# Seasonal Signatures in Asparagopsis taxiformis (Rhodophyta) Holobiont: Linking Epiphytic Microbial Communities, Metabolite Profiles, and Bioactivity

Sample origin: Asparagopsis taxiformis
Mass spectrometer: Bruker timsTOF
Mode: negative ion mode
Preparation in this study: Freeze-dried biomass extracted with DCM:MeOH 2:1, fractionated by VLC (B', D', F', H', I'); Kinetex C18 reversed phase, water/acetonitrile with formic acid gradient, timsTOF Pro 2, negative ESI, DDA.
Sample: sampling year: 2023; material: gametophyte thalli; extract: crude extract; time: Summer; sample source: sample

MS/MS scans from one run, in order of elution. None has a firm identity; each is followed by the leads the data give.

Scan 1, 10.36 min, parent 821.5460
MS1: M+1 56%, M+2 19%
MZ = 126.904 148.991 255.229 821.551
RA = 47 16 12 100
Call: Tentative composition C43H81O12S-.

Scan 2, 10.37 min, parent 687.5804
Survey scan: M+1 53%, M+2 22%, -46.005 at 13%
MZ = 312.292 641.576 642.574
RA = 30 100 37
annotation = - [C39H77O6- (loss of CH2O2)] -
Call: Tentative composition C40H79O8-. A better scan would help confirm this. Confidence 0.72.

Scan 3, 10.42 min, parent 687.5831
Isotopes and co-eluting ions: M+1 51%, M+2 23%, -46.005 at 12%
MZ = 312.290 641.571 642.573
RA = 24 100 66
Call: Reads as inorganic or metal-containing ion. Confidence 0.80.

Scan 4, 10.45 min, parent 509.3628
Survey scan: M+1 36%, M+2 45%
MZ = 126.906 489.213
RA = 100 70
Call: Tentative composition C33H49O4-. A better scan would help confirm this. Much of the strong signal is not assigned to this ion.

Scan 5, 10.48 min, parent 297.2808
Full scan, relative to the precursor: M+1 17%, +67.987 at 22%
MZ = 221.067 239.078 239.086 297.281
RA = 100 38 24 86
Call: Ion formula C19H37O2-; adduct and structure open. Much of the strong signal is not assigned to this ion.

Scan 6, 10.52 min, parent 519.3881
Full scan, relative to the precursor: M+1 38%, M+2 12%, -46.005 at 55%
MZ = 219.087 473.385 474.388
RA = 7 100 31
annotation = [C9H15O6-] [C27H53O6- (loss of CH2O2)] -
Call: Ion formula C28H55O8-; adduct and structure open. A better scan would help confirm this. Confidence 0.96.

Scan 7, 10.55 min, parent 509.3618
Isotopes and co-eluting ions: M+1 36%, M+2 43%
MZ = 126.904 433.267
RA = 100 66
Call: Tentative composition C33H49O4-. A better scan would help confirm this. Much of the strong signal is not assigned to this ion.

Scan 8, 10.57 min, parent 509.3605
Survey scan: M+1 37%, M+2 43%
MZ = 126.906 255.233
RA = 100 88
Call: Tentative composition C27H54ClO6-. Another ion of the same compound would help confirm this. Much of the strong signal is not assigned to this ion.

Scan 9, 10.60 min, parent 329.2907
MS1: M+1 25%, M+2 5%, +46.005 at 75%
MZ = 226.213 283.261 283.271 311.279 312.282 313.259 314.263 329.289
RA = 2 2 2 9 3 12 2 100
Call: Tentative composition C19H38NO3-. The selected precursor is its M+1 isotope peak.

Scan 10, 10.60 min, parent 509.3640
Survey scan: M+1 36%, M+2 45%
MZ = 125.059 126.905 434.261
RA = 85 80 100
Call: Tentative composition C33H49O4-. A better scan would help confirm this. Much of the strong signal is not assigned to this ion.

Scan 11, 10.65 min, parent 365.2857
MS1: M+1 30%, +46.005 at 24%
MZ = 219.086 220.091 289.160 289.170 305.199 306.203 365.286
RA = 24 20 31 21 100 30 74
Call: Tentative composition C26H37O-. Another ion of the same compound would help confirm this. Much of the strong signal is not assigned to this ion.

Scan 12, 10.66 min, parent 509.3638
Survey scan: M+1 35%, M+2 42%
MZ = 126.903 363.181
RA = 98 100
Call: Tentative composition C33H49O4-. A better scan would help confirm this. Much of the strong signal is not assigned to this ion.

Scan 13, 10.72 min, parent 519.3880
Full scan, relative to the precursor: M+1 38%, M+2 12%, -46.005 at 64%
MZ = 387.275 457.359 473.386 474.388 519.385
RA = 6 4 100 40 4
annotation = [C21H39O6-] - [C27H53O6- (loss of CH2O2)] - [C28H55O8- (precursor)]
Call: Tentative composition C28H55O8-. A better scan would help confirm this. Confidence 0.83.

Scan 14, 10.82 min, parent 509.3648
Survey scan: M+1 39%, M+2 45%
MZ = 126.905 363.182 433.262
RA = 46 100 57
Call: Tentative composition C33H49O4-. A better scan would help confirm this. Much of the strong signal is not assigned to this ion.

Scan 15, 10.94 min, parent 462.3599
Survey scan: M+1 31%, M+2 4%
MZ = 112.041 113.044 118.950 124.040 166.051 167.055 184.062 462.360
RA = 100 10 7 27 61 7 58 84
annotation = [C5H6NO2-] - - [C6H6NO2-] [C8H8NO3-] - [C8H10NO4-] [C28H48NO4- (precursor)]
Call: Tentative composition C28H48NO4-. Confidence 0.57.

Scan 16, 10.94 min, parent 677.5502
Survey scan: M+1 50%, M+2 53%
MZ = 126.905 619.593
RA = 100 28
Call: Reads as inorganic or metal-containing ion. A better scan would help confirm this. Confidence 0.78.

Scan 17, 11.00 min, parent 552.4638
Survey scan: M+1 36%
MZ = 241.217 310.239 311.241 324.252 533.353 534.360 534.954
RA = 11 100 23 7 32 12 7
annotation = [C15H29O2-] [C18H32NO3-] - - - - -
Call: [M-H]- of C33H63NO5; a weak lead is CC(C)CCCCCCCCCCCC(=O)OC(CCCCCCCCCCC(C)C)CC(=O)NCC(=O)O or something close to it. Class: Carboxylic acids and derivatives. Confidence 0.52.
Candidates for C33H63NO5 [M-H]-, with the chance of each: Topostin B-553, CCCCCCCCCCCCCC(CC(=O)NCC(=O)O)OC(=O)CCCCCCCCCCCC(C)C, p=8%; NAGly 15:0/16:0, CCCCCCCCCCCCCCC(=O)OC(CCCCCCCC)CCCCCCC(=O)NCC(=O)O, p=7%; CC(C)CCCCCCCCCCCC(=O)OC(CCCCCCCCCCC(C)C)CC(=O)NCC(=O)O, p=5%; not listed, p=80%

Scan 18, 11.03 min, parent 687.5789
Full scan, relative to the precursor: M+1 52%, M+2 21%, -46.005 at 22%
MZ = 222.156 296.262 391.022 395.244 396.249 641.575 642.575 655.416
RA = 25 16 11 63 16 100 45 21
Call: Tentative composition C40H79O8-. Much of the strong signal is not assigned to this ion.

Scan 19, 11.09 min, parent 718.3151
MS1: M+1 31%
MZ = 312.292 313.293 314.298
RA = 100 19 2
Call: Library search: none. Ranked ion formulas (unconfirmed): C40H46F2N3O5S-, score 0.18.

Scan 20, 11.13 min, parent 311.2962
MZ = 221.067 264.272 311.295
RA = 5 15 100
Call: Ion formula C20H39O2-; adduct and structure open. A better scan would help confirm this.

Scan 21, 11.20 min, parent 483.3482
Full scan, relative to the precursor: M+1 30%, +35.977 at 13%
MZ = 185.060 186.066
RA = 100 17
annotation = [C12H9O2-] -
Call: Likely formula C31H48O4 ([M-H]-, ion C31H47O4-). Class: Prenol lipids. A better scan would help confirm this. Confidence 0.74.

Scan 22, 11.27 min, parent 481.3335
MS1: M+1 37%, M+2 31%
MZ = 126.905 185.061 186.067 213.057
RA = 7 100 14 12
annotation = - [C12H9O2-] - -
Call: Likely formula C31H46O4 ([M-H]-, ion C31H45O4-). Confidence 0.79.

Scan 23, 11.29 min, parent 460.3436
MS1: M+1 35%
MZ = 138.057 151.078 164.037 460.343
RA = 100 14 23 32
annotation = [C7H8NO2-] - - [C28H46NO4- (precursor)]
Call: Tentative composition C28H46NO4-. Confidence 0.54.
Candidates for C28H47NO4 [M-H]-, with the chance of each: CC(=CCOC(=O)CCC1=C(C)C(O)=NC1=O)CCCC(C)CCCC(C)CCCC(C)C, p=45%; not listed, p=55%

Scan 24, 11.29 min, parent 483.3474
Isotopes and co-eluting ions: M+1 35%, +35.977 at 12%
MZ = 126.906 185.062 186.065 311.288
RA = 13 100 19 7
annotation = - [C12H9O2-] - -
Call: Ion formula C31H47O4-; adduct and structure open. A better scan would help confirm this. Confidence 0.96.

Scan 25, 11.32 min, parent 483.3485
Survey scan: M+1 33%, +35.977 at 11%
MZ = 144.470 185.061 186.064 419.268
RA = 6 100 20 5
annotation = - [C12H9O2-] - -
Call: Ion formula C31H47O4-; adduct and structure open. A better scan would help confirm this. Confidence 0.96.
